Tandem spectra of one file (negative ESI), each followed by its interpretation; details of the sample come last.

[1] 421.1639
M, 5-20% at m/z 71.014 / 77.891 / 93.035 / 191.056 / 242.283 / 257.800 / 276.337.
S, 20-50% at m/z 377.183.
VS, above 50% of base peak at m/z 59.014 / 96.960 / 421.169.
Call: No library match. Formula: undetermined. Low-mass fragments fit 93.035 C6H5O-, 71.014 C3H3O2-, 59.014 C2H3O2-. Commonly read as 93.035 (phenolate), though other structures fit. Collision energy 27.5.

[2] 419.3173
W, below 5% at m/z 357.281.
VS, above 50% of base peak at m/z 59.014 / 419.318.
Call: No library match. Formula candidates: C26H43O4- (64% of fragment height). The first would be C26H44O4 as [M-H]-. Under C26H43O4-: fragments: 357.281 C24H37O2-, 59.014 C2H3O2-. Collision energy 27.5.

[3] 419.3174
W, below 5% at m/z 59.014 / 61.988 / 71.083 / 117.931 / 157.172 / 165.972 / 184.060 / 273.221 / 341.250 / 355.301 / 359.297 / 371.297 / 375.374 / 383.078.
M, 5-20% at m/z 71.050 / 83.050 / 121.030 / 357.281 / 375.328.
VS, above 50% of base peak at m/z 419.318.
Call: Peaks explained: 375.328 C25H43O2-, 83.050 C5H7O-, 71.050 C4H7O-. Best ion formula, uncertain: C26H43O4-. Collision energy 27.5.

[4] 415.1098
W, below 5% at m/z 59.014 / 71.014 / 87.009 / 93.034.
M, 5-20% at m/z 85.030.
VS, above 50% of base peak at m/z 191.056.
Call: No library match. Formula candidates: C14H23O14- (100% of fragment height). Low-mass fragments fit 85.030 C4H5O2-. Collision energy 27.5.

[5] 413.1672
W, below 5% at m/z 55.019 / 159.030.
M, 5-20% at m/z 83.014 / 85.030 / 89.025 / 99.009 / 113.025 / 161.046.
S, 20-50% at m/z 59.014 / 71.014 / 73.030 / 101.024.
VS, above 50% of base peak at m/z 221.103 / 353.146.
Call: Fragment formulas: 353.146 C14H25O10-, 221.103 C9H17O6-, 101.024 C4H5O3-, 73.030 C3H5O2-, 71.014 C3H3O2-, 59.014 C2H3O2-. Tentatively CCCOC1OC(CO)C(O)C(O)C1OC1OCC(O)C(O)C1O or a related isomer (C14H26O10, [M+CH3COO]-). Likely class: Organooxygen compounds. Collision energy 27.5.
Ranked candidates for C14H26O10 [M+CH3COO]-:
- CCCOC1OC(CO)C(O)C(O)C1OC1OCC(O)C(O)C1O (0.35)
- CC(C)OC1OC(COC2OCC(O)C(O)C2O)C(O)C(O)C1O (0.05)
- CCCOC1OC(COC2OCC(O)C(O)C2O)C(O)C(O)C1O (0.05)
- not listed (0.55)

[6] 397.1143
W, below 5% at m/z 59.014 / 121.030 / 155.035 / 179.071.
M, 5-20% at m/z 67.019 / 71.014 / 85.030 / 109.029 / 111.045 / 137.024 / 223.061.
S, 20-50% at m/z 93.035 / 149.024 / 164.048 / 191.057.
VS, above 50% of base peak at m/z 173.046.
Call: Main product ions: 173.046 C7H9O5-, 149.024 C8H5O3-, 93.035 C6H5O-. Tentatively 4-Sinapoylquinic acid, COc1cc(C=CC(=O)OC2C(O)CC(O)(C(=O)O)CC2O)cc(OC)c1O or a related isomer (C18H22O10, [M-H]-). Likely class: Organooxygen compounds. Collision energy 27.5.
Ranked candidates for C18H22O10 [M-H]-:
- 4-Sinapoylquinic acid, COc1cc(C=CC(=O)OC2C(O)CC(O)(C(=O)O)CC2O)cc(OC)c1O (0.30)
- 3-O-sinapoylquinic acid, COc1cc(C=CC(=O)OC2CC(O)(C(=O)O)CC(O)C2O)cc(OC)c1O (0.08)
- not listed (0.62)

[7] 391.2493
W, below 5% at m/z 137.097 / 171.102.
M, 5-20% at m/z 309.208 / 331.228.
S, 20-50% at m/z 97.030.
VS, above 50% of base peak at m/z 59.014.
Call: Assigned ions: 97.030 C5H5O2-, 59.014 C2H3O2-. Best ion formula, uncertain: C23H35O5-. Collision energy 27.5.

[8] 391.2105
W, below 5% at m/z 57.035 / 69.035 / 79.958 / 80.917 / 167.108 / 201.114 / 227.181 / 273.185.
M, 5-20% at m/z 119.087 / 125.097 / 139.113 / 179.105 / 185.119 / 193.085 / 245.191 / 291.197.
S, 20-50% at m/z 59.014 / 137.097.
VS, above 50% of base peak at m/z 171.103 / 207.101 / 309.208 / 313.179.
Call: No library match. Formula: undetermined. Low-mass fragments fit 171.103 C9H15O3-, 137.097 C9H13O-, 125.097 C8H13O-, 119.087 C9H11-, 59.014 C2H3O2-. Collision energy 27.5.

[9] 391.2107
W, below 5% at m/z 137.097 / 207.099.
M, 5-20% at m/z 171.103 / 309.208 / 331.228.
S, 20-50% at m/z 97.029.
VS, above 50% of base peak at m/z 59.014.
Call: Likely metal adduct ion. Collision energy 27.5.

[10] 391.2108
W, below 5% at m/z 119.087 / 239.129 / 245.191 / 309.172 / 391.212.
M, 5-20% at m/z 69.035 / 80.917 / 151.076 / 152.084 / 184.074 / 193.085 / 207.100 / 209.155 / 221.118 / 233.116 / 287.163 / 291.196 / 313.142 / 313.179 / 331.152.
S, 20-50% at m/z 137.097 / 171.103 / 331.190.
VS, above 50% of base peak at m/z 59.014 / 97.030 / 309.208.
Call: Likely metal adduct ion. Collision energy 27.5.

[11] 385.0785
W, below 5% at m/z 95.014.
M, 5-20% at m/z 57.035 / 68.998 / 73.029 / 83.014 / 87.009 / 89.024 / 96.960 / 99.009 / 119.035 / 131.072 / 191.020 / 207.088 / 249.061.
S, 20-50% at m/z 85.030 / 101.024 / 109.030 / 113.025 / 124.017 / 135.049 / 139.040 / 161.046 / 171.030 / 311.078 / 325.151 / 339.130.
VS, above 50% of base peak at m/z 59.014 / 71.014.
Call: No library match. Formula candidates: C17H21O6S2- (89% of fragment height); C16H17O11- (84% of fragment height). The first would be C17H22O6S2 as [M-H]-. Under C17H21O6S2-: peaks explained: 85.030 C4H5O2-, 71.014 C3H3O2-, 59.014 C2H3O2-. Losses from the precursor: C2H2O3 to 311.078. Collision energy 27.5.

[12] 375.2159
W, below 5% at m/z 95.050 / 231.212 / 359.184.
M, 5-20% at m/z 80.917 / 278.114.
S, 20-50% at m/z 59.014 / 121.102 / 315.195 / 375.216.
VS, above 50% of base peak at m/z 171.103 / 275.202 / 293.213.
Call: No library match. Formula: undetermined. Losses from the precursor: C2H4O2 to 315.195. Low-mass fragments fit 171.103 C9H15O3-, 121.102 C9H13-, 59.014 C2H3O2-. Collision energy 27.5.

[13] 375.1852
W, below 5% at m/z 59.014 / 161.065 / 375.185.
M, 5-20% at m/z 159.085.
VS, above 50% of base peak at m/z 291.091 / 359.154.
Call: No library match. Formula candidates: C19H27N4O2S- (87% of fragment height). Collision energy 27.5.

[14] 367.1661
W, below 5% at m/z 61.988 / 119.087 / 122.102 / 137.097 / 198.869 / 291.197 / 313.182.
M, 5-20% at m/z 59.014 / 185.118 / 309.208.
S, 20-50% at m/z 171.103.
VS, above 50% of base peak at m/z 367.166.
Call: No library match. Formula: undetermined. Low-mass fragments fit 171.103 C9H15O3-, 137.097 C9H13O-, 119.087 C9H11-, 59.014 C2H3O2-. Collision energy 27.5.

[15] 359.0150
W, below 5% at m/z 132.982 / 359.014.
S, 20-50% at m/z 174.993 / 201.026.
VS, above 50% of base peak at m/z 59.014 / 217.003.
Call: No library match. Formula candidates: C6H17O13P2- (85% of fragment height). Low-mass fragments fit 59.014 C2H3O2-. Collision energy 27.5.

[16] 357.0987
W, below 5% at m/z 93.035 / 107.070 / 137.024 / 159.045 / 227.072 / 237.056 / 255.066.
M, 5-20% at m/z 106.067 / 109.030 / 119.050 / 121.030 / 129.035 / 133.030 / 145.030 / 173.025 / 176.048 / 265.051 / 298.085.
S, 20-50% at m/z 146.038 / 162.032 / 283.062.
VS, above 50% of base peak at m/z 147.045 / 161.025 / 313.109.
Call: Best ion formula, uncertain: C19H17O7-. Collision energy 27.5.

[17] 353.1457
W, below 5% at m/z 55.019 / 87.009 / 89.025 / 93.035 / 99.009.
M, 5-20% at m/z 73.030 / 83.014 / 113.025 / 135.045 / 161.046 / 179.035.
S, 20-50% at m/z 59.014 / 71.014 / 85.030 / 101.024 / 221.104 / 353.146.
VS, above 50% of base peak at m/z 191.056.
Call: Peaks explained: 221.104 C9H17O6-, 191.056 C7H11O6-. Likely formula C14H26O10 ([M-H]-, ion C14H25O10-). Likely class: Organooxygen compounds. Collision energy 27.5.

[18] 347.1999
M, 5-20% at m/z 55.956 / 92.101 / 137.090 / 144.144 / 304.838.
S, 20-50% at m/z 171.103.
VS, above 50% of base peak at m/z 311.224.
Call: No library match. Formula: undetermined. Losses from the precursor: HCl to 311.224. Low-mass fragments fit 171.103 C9H15O3-. Collision energy 27.5.

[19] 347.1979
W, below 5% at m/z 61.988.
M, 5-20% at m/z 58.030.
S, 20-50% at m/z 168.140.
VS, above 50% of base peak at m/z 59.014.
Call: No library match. Formula candidates: C19H27N2O4- (73% of fragment height). The first would be C19H28N2O4 as [M-H]-. Under C19H27N2O4-: assigned ions: 168.140 C10H18NO-, 59.014 C2H3O2-, 58.030 C2H4NO-. Collision energy 27.5.

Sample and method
Organism listed for the study: Crataegus pinnatifida
MS platform: Q Exactive
Study: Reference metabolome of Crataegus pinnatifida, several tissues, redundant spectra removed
